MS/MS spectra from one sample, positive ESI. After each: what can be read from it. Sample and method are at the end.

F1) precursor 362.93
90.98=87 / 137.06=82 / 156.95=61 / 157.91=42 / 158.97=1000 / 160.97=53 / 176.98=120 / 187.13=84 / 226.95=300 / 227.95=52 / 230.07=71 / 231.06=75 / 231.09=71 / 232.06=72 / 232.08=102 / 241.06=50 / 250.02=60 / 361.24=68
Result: Reads as inorganic or metal-containing ion. A better scan would help confirm this. Confidence 0.57. Retention time: 13.2 min.

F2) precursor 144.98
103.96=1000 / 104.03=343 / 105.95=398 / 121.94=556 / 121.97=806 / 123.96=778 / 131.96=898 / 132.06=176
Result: Reads as inorganic or metal-containing ion. Confidence 0.80. Retention time: 13.2 min.

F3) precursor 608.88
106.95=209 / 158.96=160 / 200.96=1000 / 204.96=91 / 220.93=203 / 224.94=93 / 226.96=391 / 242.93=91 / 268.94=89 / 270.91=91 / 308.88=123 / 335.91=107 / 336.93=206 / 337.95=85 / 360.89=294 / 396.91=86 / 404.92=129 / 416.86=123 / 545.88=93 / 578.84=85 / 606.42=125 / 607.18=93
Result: Reads as inorganic or metal-containing ion. Confidence 0.65. Retention time: 13.2 min.

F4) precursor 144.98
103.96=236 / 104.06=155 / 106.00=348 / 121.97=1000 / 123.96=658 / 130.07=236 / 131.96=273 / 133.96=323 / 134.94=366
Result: Best ion formula, uncertain: C5H2N2NaS+. A better scan would help confirm this. Retention time: 13.2 min.

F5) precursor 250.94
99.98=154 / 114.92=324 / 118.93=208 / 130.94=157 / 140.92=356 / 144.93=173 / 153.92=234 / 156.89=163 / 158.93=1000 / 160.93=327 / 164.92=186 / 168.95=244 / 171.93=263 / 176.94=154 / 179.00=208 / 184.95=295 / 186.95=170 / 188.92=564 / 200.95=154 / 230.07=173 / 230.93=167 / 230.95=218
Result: Reads as inorganic or metal-containing ion. Confidence 0.65. Retention time: 13.3 min.

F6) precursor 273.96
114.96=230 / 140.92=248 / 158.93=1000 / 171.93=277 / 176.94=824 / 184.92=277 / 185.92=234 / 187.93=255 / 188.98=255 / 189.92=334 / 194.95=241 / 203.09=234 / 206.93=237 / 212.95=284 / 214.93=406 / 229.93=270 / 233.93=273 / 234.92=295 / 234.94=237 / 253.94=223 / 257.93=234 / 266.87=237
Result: Reads as inorganic or metal-containing ion. Confidence 0.65. Retention time: 13.3 min.

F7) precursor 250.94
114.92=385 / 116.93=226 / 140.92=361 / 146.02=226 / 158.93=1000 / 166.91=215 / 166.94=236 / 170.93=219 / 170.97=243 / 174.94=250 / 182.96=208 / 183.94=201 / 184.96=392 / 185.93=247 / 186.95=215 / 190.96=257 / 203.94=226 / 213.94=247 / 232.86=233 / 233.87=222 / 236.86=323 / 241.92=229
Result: Reads as inorganic or metal-containing ion. Confidence 0.65. Retention time: 13.3 min.

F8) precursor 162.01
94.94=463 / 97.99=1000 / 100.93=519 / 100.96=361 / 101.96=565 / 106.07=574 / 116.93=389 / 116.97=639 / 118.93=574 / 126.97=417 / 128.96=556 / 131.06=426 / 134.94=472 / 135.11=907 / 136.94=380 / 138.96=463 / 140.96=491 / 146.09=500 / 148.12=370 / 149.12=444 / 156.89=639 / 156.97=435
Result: Reads as inorganic or metal-containing ion. Confidence 0.65. Retention time: 13.3 min.

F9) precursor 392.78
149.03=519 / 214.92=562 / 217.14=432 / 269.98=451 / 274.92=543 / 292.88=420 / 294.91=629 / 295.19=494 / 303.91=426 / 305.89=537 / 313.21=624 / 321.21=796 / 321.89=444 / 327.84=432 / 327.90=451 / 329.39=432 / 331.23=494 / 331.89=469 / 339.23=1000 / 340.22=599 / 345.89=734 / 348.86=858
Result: Reads as inorganic or metal-containing ion. Confidence 0.65. Retention time: 13.3 min.

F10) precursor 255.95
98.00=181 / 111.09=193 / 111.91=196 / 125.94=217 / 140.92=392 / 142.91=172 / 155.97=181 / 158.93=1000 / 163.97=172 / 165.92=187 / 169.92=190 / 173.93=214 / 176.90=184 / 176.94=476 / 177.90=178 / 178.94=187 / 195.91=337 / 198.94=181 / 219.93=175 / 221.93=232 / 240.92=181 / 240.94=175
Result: Reads as inorganic or metal-containing ion. Confidence 0.65. Retention time: 13.3 min.

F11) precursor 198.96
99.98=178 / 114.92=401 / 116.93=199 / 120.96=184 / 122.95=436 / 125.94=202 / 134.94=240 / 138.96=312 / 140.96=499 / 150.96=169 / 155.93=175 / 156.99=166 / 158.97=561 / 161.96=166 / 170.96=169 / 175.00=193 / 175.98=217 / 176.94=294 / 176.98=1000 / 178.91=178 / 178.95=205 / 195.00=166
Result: Reads as inorganic or metal-containing ion. Confidence 0.65. Retention time: 13.3 min.

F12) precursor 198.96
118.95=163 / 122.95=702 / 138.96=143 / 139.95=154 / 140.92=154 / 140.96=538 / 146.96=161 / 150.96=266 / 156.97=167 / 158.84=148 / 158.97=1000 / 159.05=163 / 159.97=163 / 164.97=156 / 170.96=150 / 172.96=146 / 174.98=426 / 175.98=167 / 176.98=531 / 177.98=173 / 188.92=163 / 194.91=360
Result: Reads as inorganic or metal-containing ion. Confidence 0.65. Retention time: 13.4 min.

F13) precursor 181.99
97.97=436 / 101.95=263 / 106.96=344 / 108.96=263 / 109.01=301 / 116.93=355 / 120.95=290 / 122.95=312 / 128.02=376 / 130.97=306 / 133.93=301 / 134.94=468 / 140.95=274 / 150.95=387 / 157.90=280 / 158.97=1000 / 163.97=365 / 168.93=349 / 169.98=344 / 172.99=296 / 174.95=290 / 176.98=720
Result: Reads as inorganic or metal-containing ion. Confidence 0.65. Retention time: 13.4 min.

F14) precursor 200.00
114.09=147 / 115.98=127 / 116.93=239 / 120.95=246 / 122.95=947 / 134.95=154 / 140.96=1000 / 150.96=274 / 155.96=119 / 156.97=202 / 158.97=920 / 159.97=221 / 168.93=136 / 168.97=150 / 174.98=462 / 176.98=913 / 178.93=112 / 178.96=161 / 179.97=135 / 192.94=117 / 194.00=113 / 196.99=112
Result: Reads as inorganic or metal-containing ion. Confidence 0.80. Retention time: 13.5 min.

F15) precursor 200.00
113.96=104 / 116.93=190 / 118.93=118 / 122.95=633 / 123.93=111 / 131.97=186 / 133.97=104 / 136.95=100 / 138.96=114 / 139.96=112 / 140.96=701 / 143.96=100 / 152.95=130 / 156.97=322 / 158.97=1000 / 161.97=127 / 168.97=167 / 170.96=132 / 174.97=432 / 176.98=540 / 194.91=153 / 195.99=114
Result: Reads as inorganic or metal-containing ion. Confidence 0.80. Retention time: 13.5 min.

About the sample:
Organism or sample type: Homo sapiens
Mass spectrometer: maXis
Preparation in this study: Sputum extracted sequentially with ethyl acetate then methanol, dried and redissolved in methanol. Bruker maXis qTOF, water/acetonitrile gradient with 0.1% formic acid, 840 s run, positive ion data-dependent MS/MS.
Sample metadata: clinical group: cystic fibrosis; extract: ethyl acetate then methanol; material: sputum; method: Bruker maXis qTOF, positive mode, LC-MS/MS
Title: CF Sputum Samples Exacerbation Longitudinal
Keywords: cystic fibrosis, sputum
